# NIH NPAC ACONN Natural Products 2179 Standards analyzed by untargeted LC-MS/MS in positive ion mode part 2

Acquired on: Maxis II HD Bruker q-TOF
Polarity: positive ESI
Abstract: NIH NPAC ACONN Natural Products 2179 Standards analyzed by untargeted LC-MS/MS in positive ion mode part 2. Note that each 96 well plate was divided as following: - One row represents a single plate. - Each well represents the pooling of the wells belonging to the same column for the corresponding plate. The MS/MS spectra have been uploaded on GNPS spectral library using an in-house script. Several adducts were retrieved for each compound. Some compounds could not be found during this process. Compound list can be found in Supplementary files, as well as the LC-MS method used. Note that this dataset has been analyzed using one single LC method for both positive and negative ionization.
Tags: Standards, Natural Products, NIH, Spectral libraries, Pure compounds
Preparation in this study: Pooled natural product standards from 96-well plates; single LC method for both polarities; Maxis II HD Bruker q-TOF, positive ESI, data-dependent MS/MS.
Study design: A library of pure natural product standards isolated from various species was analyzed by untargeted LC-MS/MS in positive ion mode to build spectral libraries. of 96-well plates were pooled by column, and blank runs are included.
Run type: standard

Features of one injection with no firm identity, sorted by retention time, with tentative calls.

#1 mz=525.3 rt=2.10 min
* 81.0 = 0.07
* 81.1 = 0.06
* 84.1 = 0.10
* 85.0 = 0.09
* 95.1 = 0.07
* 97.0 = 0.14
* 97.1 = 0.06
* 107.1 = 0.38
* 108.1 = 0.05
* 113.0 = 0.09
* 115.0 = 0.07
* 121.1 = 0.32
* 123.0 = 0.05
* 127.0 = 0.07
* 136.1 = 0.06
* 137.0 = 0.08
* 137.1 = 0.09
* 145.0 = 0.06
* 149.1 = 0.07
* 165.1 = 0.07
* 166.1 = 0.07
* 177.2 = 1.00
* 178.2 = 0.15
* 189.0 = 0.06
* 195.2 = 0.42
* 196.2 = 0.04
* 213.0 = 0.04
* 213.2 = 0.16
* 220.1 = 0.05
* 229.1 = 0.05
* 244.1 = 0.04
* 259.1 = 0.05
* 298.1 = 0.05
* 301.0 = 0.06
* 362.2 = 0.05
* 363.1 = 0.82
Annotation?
C24H45O12+; most likely C24H44O12 as [M+H]+. No structure assigned.

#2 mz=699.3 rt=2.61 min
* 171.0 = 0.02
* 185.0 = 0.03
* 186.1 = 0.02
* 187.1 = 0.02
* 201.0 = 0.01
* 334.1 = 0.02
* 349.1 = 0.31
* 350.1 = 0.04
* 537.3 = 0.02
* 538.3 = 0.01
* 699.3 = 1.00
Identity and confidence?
[M+Na]+ of C36H52O12; a weak lead is CC(C)(O)C=CC(=O)C(C)(O)C1C(O)CC2(C)C3CC=C4C(=CC(OC5OC(CO)C(O)C(O)C5O)C(=O)C4(C)C)C3(C)C(=O)CC12C or something close to it.
Structure candidates for C36H52O12 [M+Na]+, most likely first: CC(C)(O)C=CC(=O)C(C)(O)C1C(O)CC2(C)C3CC=C4C(=CC(OC5OC(CO)C(O)C(O)C5O)C(=O)C4(C)C)C3(C)C(=O)CC12C: 0.37; Cucurbitacine I glucoside, CC(C)(O)C=CC(=O)C(C)(O)C1C(O)CC2(C)C3CC=C4C(C=C(OC5OC(CO)C(O)C(O)C5O)C(=O)C4(C)C)C3(C)C(=O)CC12C: 0.16; none of these: 0.47

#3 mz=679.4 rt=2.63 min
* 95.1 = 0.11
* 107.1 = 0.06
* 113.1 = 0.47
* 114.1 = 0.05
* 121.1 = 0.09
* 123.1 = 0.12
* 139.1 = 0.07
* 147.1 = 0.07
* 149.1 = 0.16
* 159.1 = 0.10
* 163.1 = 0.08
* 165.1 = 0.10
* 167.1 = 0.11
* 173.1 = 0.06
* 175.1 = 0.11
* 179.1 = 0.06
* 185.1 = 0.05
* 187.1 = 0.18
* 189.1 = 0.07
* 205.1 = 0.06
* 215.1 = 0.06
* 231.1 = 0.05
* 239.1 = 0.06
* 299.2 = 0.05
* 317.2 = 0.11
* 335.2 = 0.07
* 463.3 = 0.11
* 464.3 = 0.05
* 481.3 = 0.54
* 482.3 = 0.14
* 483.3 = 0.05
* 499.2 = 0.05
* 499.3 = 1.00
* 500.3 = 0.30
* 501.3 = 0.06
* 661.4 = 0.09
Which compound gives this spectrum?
C36H55O12+; most likely C36H54O12 as [M+H]+. No structure assigned. Likely class: Steroids and steroid derivatives.
Structure candidates for C36H54O12 [M+H]+, most likely first: Bryoamaride, CC(C)(O)CCC(=O)C(C)(O)C1C(O)CC2(C)C3CC=C4C(C=C(OC5OC(CO)C(O)C(O)C5O)C(=O)C4(C)C)C3(C)C(=O)CC12C: 0.10; none of these: 0.90

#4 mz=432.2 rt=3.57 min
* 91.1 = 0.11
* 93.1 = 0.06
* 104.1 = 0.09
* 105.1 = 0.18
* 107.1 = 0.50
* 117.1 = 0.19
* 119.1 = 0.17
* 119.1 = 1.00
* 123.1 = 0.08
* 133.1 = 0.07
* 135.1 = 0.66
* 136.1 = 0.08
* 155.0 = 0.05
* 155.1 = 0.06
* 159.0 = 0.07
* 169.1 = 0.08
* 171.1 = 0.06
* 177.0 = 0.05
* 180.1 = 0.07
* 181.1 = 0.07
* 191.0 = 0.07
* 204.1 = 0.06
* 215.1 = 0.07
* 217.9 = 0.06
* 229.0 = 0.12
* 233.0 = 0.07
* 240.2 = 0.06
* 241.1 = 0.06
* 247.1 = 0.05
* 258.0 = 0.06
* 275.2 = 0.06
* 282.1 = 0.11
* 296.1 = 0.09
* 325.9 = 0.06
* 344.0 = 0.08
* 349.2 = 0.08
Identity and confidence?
Tentative composition C24H34NO6+.

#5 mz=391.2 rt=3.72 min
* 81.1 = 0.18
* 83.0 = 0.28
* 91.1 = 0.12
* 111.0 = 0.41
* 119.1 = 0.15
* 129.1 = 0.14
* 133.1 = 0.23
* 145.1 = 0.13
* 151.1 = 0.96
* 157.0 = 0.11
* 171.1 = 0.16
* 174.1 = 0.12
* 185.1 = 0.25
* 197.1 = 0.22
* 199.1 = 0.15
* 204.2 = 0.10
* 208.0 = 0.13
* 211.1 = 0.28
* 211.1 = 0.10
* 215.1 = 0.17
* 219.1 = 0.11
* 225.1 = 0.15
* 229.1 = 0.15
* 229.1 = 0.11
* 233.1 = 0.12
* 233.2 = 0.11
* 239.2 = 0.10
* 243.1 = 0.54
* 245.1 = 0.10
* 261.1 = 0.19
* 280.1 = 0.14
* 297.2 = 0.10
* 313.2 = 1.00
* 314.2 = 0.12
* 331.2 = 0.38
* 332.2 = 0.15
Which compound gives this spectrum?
Tentative composition C22H31O6+.
